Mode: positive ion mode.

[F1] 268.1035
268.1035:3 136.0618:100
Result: Tentatively Adenosine, Nc1ncnc2c1ncn2C1OC(CO)C(O)C1O (C10H13N5O4, [M+H]+). Confidence 0.68. It comes off at 3.4 min. CE 30.
Annotated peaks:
  136.0618: C5H6N5+
  268.1035: C10H14N5O4+ precursor
Candidates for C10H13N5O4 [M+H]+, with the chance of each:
  Adenosine, Nc1ncnc2c1ncn2C1OC(CO)C(O)C1O (0.68)
  not listed (0.32)

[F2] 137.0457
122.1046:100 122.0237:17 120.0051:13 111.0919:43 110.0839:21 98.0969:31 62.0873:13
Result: Ion formula C5H5N4O+; adduct and structure open. This scan alone may not settle the call. Much of the strong signal is not assigned to this ion. It comes off at 3.4 min. CE 30.

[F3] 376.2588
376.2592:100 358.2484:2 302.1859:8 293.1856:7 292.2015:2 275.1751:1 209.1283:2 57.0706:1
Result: Likely CC(C)(C)C(=O)Nc1cc(NC(=O)C(C)(C)C)cc(NC(=O)C(C)(C)C)c1 (C21H33N3O3, [M+H]+). Confidence 0.76. It comes off at 3.4 min. CE 30.
Annotated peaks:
  57.0706: C4H9+ from *C(C)(C)C
  209.1283: C11H17N2O2+
  275.1751: C16H23N2O2+ from *c1cc(NC(=O)C(C)(C)C)cc(NC(=O)C(C)(C)C)c1
  292.2015: C16H26N3O2+ from *Nc1cc(NC(=O)C(C)(C)C)cc(NC(=O)C(C)(C)C)c1
  293.1856: C16H25N2O3+
  302.1859: C17H24N3O2+
  358.2484: C21H32N3O2+
  376.2592: C21H34N3O3+ precursor
Candidates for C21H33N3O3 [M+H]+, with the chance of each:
  CC(C)(C)C(=O)Nc1cc(NC(=O)C(C)(C)C)cc(NC(=O)C(C)(C)C)c1 (0.76)
  not listed (0.24)

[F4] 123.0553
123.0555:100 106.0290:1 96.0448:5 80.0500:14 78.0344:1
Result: [M+H]+ of C6H6N2O; probably Nicotinamide, NC(=O)c1cccnc1 or a near isomer. Class: Pyridines and derivatives. Confidence 0.72. It comes off at 3.4 min. CE 30.
Annotated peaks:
  78.0344: C5H4N+
  80.0500: C5H6N+
  96.0448: C5H6NO+
  106.0290: C6H4NO+
  123.0555: C6H7N2O+ precursor
Candidates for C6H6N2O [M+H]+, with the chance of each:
  Nicotinamide, NC(=O)c1cccnc1 (0.45)
  not listed (0.55)

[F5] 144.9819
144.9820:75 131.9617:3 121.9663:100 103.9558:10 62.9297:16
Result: Reads as inorganic or metal-containing ion. Confidence 0.80. It comes off at 3.4 min. CE 30.

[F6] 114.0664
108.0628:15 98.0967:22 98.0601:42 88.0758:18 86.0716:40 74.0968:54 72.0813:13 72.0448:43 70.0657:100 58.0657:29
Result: Tentative composition C4H8N3O+. Possibly formed in the source. It comes off at 3.4 min. CE 30.

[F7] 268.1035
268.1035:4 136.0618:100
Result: Tentatively Adenosine, Nc1ncnc2c1ncn2C1OC(CO)C(O)C1O (C10H13N5O4, [M+H]+). This scan alone may not settle the call. Confidence 0.63. It comes off at 3.4 min. CE 30.
Annotated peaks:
  136.0618: C5H6N5+
  268.1035: C10H14N5O4+ precursor
Candidates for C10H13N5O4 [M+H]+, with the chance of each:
  Adenosine, Nc1ncnc2c1ncn2C1OC(CO)C(O)C1O (0.63)
  not listed (0.37)

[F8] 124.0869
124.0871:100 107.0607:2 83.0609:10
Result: Ion formula C6H10N3+; adduct and structure open. This scan alone may not settle the call. Confidence 0.98. It comes off at 3.5 min. CE 30.
Annotated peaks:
  83.0609: C4H7N2+
  107.0607: C6H7N2+
  124.0871: C6H10N3+ precursor

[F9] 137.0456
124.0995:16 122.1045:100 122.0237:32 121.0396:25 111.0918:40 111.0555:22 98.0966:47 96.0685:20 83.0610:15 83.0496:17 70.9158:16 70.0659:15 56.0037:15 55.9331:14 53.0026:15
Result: Ion formula C5H5N4O+; adduct and structure open. This scan alone may not settle the call. Much of the strong signal is not assigned to this ion. It comes off at 3.5 min. CE 30.

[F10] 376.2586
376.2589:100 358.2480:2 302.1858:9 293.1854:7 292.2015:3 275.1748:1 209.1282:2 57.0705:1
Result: Likely CC(C)(C)C(=O)Nc1cc(NC(=O)C(C)(C)C)cc(NC(=O)C(C)(C)C)c1 (C21H33N3O3, [M+H]+). Class: Benzene and substituted derivatives. Confidence 0.76. It comes off at 3.5 min. CE 30.
Annotated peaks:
  57.0705: C4H9+ from *C(C)(C)C
  209.1282: C11H17N2O2+
  275.1748: C16H23N2O2+ from *c1cc(NC(=O)C(C)(C)C)cc(NC(=O)C(C)(C)C)c1
  292.2015: C16H26N3O2+ from *Nc1cc(NC(=O)C(C)(C)C)cc(NC(=O)C(C)(C)C)c1
  293.1854: C16H25N2O3+
  302.1858: C17H24N3O2+
  358.2480: C21H32N3O2+
  376.2589: C21H34N3O3+ precursor
Candidates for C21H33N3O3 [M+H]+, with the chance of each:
  CC(C)(C)C(=O)Nc1cc(NC(=O)C(C)(C)C)cc(NC(=O)C(C)(C)C)c1 (0.76)
  not listed (0.24)

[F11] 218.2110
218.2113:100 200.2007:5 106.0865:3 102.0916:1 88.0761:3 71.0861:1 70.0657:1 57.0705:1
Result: Tentatively 2-[2-hydroxyethyl(octyl)amino]ethanol, CCCCCCCCN(CCO)CCO (C12H27NO2, [M+H]+). Class: Organonitrogen compounds. Confidence 0.59. It comes off at 3.5 min. CE 30.
Annotated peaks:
  57.0705: C4H9+
  70.0657: C4H8N+
  71.0861: C5H11+
  88.0761: C4H10NO+
  102.0916: C5H12NO+
  106.0865: C4H12NO2+
  200.2007: C12H26NO+
  218.2113: C12H28NO2+ precursor
Candidates, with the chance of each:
  2-[2-hydroxyethyl(octyl)amino]ethanol, CCCCCCCCN(CCO)CCO as [M+H]+ (0.59)
  Dodecanoic acid, CCCCCCCCCCCC(=O)O as [M+NH4]+ (0.07)
  not listed (0.34)

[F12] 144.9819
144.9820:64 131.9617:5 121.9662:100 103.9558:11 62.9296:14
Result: Reads as inorganic or metal-containing ion. Confidence 0.80. It comes off at 3.5 min. CE 30.

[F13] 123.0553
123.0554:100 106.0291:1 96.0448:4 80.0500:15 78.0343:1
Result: [M+H]+ of C6H6N2O; probably Nicotinamide, NC(=O)c1cccnc1 or a near isomer. Class: Pyridines and derivatives. Confidence 0.72. It comes off at 3.5 min. CE 30.
Annotated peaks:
  78.0343: C5H4N+
  80.0500: C5H6N+
  96.0448: C5H6NO+
  106.0291: C6H4NO+
  123.0554: C6H7N2O+ precursor
Candidates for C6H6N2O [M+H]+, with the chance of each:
  Nicotinamide, NC(=O)c1cccnc1 (0.45)
  not listed (0.55)

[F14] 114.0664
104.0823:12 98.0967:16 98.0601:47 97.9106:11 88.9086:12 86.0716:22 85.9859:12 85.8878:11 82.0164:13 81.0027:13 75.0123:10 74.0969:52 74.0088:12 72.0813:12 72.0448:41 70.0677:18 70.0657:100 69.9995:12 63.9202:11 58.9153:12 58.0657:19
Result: Tentative composition C4H8N3O+. Possibly formed in the source. Much of the strong signal is not assigned to this ion. It comes off at 3.5 min. CE 30.

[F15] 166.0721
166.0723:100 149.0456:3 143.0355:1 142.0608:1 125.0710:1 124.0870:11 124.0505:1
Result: Tentative composition C6H8N5O+. It comes off at 3.5 min. CE 30.

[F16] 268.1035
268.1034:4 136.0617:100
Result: Tentatively Adenosine, Nc1ncnc2c1ncn2C1OC(CO)C(O)C1O (C10H13N5O4, [M+H]+). This scan alone may not settle the call. Confidence 0.63. It comes off at 3.5 min. CE 30.
Annotated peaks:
  136.0617: C5H6N5+
  268.1034: C10H14N5O4+ precursor
Candidates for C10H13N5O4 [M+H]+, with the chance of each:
  Adenosine, Nc1ncnc2c1ncn2C1OC(CO)C(O)C1O (0.63)
  not listed (0.37)

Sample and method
Organism: Mus musculus
Acquired on: Thermo Q Exactive HF-X Orbitrap
Genotype: hepatic Pptc7 knockout
Extract: acetonitrile/methanol/water 4/4/2
Treatment: fasting 18 h
Method: HILIC positive mode
Material: Liver
Study: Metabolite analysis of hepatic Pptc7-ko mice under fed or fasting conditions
